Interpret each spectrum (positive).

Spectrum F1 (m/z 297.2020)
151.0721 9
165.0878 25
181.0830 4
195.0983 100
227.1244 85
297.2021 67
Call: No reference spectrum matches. Ranked ion formulas (unconfirmed): C15H30NaO4+, score 0.09. Retention 4.0 min.

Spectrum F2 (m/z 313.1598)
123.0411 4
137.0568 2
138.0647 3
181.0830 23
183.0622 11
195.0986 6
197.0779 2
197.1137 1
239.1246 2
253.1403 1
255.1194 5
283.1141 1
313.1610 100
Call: Likely formula C14H26O6 ([M+Na]+, ion C14H26NaO6+). Retention 3.8 min.
Fragment ions: 313.1610 = precursor | 255.1194 = C11H20NaO5+ (C3H6O lost) | 253.1403 = C12H22NaO4+ (C2H4O2 lost) | 239.1246 = C11H20NaO4+ (C3H6O2 lost) | 197.0779 = C8H14NaO4+ | 195.0986 = C9H16NaO3+ | 183.0622 = C7H12NaO4+ | 181.0830 = C8H14NaO3+ | 137.0568 = C6H10NaO2+ | 123.0411 = C5H8NaO2+

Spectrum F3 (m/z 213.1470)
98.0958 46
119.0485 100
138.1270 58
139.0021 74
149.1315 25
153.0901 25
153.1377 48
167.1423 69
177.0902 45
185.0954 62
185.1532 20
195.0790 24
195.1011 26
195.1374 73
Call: Ion formula probably C12H21O3+. A better scan would help confirm this. Retention 3.7 min.

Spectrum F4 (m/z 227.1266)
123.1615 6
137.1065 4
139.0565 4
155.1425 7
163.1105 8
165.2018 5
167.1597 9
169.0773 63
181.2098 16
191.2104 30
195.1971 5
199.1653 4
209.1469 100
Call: The ion is C12H19O4+. A better scan would help confirm this. Some main peaks are unassigned, so the spectrum may be mixed. Retention 4.2 min.

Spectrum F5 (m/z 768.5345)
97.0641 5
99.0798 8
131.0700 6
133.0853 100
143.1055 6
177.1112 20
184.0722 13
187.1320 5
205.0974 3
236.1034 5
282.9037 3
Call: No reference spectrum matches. Formula: undetermined. Low-mass fragments fit 133.0853 C6H13O3+, 131.0700 C6H11O3+, 99.0798 C6H11O+. Retention 3.5 min.

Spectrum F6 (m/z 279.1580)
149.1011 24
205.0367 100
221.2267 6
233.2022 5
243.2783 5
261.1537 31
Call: The ion is C16H23O4+. A better scan would help confirm this. Some main peaks are unassigned, so the spectrum may be mixed. Retention 4.3 min.

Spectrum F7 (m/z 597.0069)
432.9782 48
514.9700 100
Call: Reads as salt cluster ion (C14H21O14Na8+). A better scan would help confirm this. Retention 3.9 min.

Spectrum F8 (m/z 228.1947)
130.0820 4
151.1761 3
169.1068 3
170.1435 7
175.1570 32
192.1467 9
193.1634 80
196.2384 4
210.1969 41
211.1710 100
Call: The ion is C13H26NO2+. A better scan would help confirm this. Retention 3.7 min.

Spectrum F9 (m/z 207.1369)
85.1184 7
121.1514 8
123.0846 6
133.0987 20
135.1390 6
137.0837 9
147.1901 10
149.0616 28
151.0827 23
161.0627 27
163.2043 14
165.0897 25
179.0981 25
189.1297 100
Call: Ion formula probably C13H19O2+. Retention 3.5 min.

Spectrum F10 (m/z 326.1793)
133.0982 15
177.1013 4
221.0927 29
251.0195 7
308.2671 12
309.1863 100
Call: The ion is C13H28NO8+. A better scan would help confirm this. Some main peaks are unassigned, so the spectrum may be mixed. Retention 3.5 min.

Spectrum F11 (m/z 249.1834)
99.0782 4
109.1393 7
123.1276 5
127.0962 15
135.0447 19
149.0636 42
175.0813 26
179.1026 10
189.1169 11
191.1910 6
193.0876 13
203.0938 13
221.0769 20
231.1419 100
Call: Ion formula probably C16H25O2+. A better scan would help confirm this. Some main peaks are unassigned, so the spectrum may be mixed. Retention 3.6 min.

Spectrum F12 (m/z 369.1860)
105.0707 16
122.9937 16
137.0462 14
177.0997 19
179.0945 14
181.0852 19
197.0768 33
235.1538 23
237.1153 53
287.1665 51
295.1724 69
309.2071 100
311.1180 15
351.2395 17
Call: Ion formula probably C17H30NaO7+. A better scan would help confirm this. Some main peaks are unassigned, so the spectrum may be mixed. Retention 3.8 min.

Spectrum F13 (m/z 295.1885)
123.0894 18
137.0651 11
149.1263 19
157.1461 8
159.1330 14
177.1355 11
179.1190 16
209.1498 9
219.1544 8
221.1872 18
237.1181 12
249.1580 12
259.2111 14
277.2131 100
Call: The ion is C17H27O4+. A better scan would help confirm this. Some main peaks are unassigned, so the spectrum may be mixed. Retention 3.6 min.

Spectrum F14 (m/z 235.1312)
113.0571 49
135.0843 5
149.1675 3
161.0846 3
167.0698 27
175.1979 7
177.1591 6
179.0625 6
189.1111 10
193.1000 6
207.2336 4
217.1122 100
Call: The ion is C14H19O3+. A better scan would help confirm this. Some main peaks are unassigned, so the spectrum may be mixed. Retention 3.6 min.

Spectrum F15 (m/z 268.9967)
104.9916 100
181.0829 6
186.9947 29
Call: Reads as salt cluster ion (C6H9O6Na4+). A better scan would help confirm this. Retention 3.8 min.

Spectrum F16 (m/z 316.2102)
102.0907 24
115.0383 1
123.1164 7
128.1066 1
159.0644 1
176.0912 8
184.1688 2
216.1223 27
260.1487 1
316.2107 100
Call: Tentatively COC(=O)CCC(=O)OCCN1C(C)(C)CC(O)CC1(C)C or a related isomer (C16H29NO5, [M+H]+). Likely class: Fatty Acyls. Retention 3.5 min.
Structure candidates for C16H29NO5 [M+H]+, most likely first: COC(=O)CCC(=O)OCCN1C(C)(C)CC(O)CC1(C)C (0.37) | C=C(CC(=O)OC)OOCCN1C(C)(C)CC(O)CC1(C)C (0.07) | COC(=O)CCC(=O)OCCN1C(C)(C)CCC(O)C1(C)C (0.05) | not listed (0.51)
Fragment ions: 316.2107 = precursor | 216.1223 = C10H18NO4+ | 184.1688 = C11H22NO+ | 176.0912 = C7H14NO4+ | 159.0644 = C7H11O4+ | 123.1164 = C9H15+ | 102.0907 = C5H12NO+

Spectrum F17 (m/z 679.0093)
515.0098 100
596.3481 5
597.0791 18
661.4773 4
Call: Likely inorganic or metal-containing ion. A better scan would help confirm this. Retention 3.9 min.

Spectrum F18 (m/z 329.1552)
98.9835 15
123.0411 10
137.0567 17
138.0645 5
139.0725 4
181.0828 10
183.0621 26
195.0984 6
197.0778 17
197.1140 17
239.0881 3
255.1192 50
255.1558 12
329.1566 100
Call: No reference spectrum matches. Ranked ion formulas (unconfirmed): C14H26NaO7+, score 0.16. Precursor loses C2H2O3 to 255.1558, C5H8O4 to 197.1140. Retention 3.8 min.

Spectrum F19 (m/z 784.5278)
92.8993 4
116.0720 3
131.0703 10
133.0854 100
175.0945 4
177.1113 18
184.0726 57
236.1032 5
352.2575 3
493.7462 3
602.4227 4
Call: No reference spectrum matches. Formula: undetermined. Low-mass fragments fit 133.0854 C6H13O3+, 131.0703 C6H11O3+. Retention 3.6 min.

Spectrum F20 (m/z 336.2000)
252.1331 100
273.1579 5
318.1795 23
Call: Ion formula probably C15H30NO7+. This ion alone may not settle the call. Some main peaks are unassigned, so the spectrum may be mixed. Retention 3.6 min.

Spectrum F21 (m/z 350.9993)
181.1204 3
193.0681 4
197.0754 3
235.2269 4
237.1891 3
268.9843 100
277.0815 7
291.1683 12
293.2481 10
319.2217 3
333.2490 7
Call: Reads as salt cluster ion (C8H12O8Na5+). A better scan would help confirm this. Retention 3.9 min.

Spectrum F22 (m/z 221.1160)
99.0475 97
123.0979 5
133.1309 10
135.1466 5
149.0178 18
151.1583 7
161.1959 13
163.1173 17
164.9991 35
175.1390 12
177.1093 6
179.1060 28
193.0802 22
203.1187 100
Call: The ion is C13H17O3+. A better scan would help confirm this. Some main peaks are unassigned, so the spectrum may be mixed. Retention 3.7 min.

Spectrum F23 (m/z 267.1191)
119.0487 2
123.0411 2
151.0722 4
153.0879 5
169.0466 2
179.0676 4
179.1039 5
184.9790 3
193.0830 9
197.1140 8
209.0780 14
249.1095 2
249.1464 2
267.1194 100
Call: Ion formula probably C12H20NaO5+. The call may need more than this one scan. Retention 3.9 min.
Fragment ions: 267.1194 = precursor | 249.1095 = C12H18NaO4+ (H2O lost) | 209.0780 = C9H14NaO4+ (C3H6O lost) | 197.1140 = C9H18NaO3+ (C3H2O2 lost) | 193.0830 = C9H14NaO3+ (C3H6O2 lost) | 179.1039 = C9H16NaO2+ (C3H4O3 lost) | 179.0676 = C8H12NaO3+ (C4H8O2 lost) | 169.0466 = C6H10NaO4+ (C6H10O lost) | 153.0879 = C7H14NaO2+ | 151.0722 = C7H12NaO2+ | 123.0411 = C5H8NaO2+ | 119.0487 = C8H7O+

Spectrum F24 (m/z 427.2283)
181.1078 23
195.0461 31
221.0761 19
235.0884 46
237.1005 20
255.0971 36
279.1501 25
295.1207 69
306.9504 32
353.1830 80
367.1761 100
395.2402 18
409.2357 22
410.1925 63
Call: The ion is C20H36NaO8+. A better scan would help confirm this. Some main peaks are unassigned, so the spectrum may be mixed. Retention 3.9 min.

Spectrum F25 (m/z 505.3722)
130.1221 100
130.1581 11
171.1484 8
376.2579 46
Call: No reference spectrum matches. Ranked ion formulas (unconfirmed): C28H49N4O4+, score 0.23. Low-mass fragments fit 171.1484 C9H19N2O+, 130.1581 C8H20N+, 130.1221 C7H16NO+. Retention 4.1 min.

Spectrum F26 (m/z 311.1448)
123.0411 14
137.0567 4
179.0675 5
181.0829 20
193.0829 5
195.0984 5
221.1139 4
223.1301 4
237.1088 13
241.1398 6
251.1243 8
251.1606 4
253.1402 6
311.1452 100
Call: Ion formula probably C14H24NaO6+. Retention 3.9 min.
Fragment ions: 311.1452 = precursor | 253.1402 = C12H22NaO4+ (C2H2O2 lost) | 251.1243 = C12H20NaO4+ (C2H4O2 lost) | 241.1398 = C11H22NaO4+ (C3H2O2 lost) | 237.1088 = C11H18NaO4+ (C3H6O2 lost) | 223.1301 = C11H20NaO3+ (C3H4O3 lost) | 221.1139 = C11H18NaO3+ (C3H6O3 lost) | 195.0984 = C9H16NaO3+ | 193.0829 = C9H14NaO3+ | 181.0829 = C8H14NaO3+ | 179.0675 = C8H12NaO3+ | 137.0567 = C6H10NaO2+ | 123.0411 = C5H8NaO2+

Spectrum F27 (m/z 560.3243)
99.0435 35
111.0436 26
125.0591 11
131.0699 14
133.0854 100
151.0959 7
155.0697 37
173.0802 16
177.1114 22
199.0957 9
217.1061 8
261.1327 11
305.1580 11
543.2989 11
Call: Likely formula C24H46O13 ([M+NH4]+, ion C24H50NO13+). Retention 3.4 min.
Fragment ions: 543.2989 = C24H47O13+ (NH3 lost) | 305.1580 = C14H25O7+ | 261.1327 = C12H21O6+ | 217.1061 = C10H17O5+ | 199.0957 = C10H15O4+ | 177.1114 = C8H17O4+ | 173.0802 = C8H13O4+ | 155.0697 = C8H11O3+ | 151.0959 = C6H15O4+ | 133.0854 = C6H13O3+ | 131.0699 = C6H11O3+ | 125.0591 = C7H9O2+ | 111.0436 = C6H7O2+ | 99.0435 = C5H7O2+

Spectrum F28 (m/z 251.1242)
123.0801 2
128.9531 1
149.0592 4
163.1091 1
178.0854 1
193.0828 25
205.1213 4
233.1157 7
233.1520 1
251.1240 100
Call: Likely formula C12H20O4 ([M+Na]+, ion C12H20NaO4+). Retention 3.9 min.
Fragment ions: 251.1240 = precursor | 193.0828 = C9H14NaO3+ (C3H6O lost) | 163.1091 = C9H16NaO+ (C3H4O3 lost) | 149.0592 = C9H9O2+ | 123.0801 = C8H11O+

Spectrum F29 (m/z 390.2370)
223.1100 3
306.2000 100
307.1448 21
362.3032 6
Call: The ion is C21H32N3O4+. A better scan would help confirm this. Some main peaks are unassigned, so the spectrum may be mixed. Retention 4.1 min.

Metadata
Sample origin: Homo sapiens
MS platform: LTQ Orbitrap Velos
Method: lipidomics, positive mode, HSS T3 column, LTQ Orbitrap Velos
Time: 36 h
Treatment: icMERS-CoV infection
Extract: MPLEx chloroform phase (lipids)
Material: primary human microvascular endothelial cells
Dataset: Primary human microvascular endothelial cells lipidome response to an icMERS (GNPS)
